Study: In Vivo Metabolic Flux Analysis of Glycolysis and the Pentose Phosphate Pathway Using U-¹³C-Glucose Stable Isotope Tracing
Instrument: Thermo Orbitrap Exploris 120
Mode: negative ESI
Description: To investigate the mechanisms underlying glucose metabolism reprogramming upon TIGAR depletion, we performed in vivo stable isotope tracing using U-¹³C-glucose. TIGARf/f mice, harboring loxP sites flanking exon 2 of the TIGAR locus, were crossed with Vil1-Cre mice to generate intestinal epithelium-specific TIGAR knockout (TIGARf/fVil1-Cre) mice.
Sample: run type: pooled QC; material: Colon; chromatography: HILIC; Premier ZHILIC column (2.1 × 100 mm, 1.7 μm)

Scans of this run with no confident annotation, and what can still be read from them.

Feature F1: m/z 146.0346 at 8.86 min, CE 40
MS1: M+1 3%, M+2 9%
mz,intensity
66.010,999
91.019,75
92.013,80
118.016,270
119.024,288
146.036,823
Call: Ion formula probably C7H4N3O-. Estimated probability 0.68.

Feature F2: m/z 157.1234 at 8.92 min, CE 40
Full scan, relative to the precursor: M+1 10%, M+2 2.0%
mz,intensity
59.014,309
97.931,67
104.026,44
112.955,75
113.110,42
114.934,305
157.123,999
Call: Ion C9H17O2-, likely [M-H]- of C9H18O2; structure open.

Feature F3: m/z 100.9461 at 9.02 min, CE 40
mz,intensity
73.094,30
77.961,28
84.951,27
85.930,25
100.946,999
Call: Likely inorganic or metal-containing ion. Estimated probability 0.65. The spectrum may be mixed.

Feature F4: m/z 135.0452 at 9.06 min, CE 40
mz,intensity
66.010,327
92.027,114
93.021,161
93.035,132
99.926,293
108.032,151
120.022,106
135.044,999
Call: Ion C8H7O2-, likely [M-H]- of C8H8O2; structure open. The spectrum may be mixed.

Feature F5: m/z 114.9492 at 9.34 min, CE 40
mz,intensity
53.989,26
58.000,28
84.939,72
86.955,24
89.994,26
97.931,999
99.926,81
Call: Likely inorganic or metal-containing ion. Estimated probability 0.80. The spectrum may be mixed.

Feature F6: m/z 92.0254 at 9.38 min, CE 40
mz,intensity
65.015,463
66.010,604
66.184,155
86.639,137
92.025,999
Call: Ion C4H2N3-, likely [M-H]- of C4H3N3; structure open. Estimated probability 0.99. The spectrum may be mixed.
Assigned peaks: 65.015: C3HN2-; 92.025: C4H2N3- (precursor)

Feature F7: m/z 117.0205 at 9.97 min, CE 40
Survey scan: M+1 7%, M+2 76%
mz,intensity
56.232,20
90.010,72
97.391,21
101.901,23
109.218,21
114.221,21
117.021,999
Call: Composition C5HN4-; not identified further. This scan alone may not settle the call.
